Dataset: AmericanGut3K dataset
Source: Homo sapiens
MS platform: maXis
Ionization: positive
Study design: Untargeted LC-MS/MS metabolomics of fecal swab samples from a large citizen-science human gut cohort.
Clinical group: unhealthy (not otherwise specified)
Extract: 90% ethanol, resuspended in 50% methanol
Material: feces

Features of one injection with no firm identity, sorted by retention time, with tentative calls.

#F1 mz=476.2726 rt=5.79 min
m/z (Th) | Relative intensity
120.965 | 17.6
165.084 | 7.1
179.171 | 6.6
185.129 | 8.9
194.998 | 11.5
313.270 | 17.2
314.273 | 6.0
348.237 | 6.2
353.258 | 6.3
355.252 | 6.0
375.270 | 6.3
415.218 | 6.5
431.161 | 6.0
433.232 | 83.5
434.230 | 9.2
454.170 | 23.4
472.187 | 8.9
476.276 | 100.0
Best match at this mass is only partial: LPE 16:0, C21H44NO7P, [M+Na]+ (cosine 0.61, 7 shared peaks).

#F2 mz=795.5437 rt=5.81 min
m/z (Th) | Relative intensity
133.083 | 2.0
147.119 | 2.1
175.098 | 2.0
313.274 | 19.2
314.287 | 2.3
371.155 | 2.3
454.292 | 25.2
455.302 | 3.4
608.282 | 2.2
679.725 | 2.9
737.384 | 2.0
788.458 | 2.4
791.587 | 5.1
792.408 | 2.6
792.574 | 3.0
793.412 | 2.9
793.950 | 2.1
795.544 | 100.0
Best ion formula, uncertain: C39H80NaO14+. This ion alone may not settle the call.

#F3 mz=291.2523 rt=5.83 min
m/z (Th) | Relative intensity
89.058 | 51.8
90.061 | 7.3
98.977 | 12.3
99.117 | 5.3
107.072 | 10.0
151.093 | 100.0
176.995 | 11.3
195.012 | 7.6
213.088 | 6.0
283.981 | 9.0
Likely formula C16H34O4 ([M+H]+, ion C16H35O4+). Some main peaks are unassigned, so the spectrum may be mixed.

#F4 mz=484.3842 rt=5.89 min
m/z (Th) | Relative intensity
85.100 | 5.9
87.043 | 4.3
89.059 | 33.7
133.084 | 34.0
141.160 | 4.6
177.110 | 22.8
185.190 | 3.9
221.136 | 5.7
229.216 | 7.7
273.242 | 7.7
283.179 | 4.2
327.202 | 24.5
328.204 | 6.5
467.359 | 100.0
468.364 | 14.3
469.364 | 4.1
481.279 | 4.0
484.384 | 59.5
Best ion formula, uncertain: C24H54NO8+. This scan alone may not settle the call.

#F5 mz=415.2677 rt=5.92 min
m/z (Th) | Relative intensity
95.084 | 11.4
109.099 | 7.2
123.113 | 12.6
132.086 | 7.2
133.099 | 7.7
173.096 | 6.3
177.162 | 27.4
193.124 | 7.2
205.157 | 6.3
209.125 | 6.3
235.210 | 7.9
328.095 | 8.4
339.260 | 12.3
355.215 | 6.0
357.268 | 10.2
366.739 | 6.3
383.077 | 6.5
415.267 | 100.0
Best ion formula, uncertain: C22H39O7+. This scan alone may not settle the call.

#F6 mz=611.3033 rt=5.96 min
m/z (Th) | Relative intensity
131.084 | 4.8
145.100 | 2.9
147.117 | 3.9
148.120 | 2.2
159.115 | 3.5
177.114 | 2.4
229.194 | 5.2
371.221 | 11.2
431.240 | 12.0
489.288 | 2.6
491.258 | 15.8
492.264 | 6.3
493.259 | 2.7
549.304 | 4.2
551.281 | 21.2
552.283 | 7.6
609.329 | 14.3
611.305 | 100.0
Low-mass fragments fit 159.115 C12H15+, 147.117 C11H15+, 145.100 C11H13+.

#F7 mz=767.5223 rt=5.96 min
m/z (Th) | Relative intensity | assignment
89.055 | 6.9 | 
128.034 | 5.6 | 
177.113 | 6.6 | 
185.118 | 5.6 | 
197.131 | 8.2 | C15H17+
203.080 | 6.8 | 
266.284 | 5.6 | 
351.216 | 5.9 | 
395.256 | 100.0 | C26H35O3+
396.257 | 18.8 | 
413.233 | 7.0 | 
413.268 | 31.9 | C26H37O4+
414.267 | 6.0 | 
707.351 | 9.8 | 
764.431 | 7.0 | 
764.464 | 9.6 | 
764.955 | 12.7 | 
765.446 | 7.6 | 
Best ion formula, uncertain: C48H72NaO6+.

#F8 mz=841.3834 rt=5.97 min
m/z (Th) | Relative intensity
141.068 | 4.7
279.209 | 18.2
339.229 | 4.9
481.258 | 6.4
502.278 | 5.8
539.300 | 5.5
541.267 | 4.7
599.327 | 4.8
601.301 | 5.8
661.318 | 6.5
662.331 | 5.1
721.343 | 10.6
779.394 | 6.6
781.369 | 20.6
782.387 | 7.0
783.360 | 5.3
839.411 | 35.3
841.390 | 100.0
Mass differences fit C6H12O6 to 661.318.
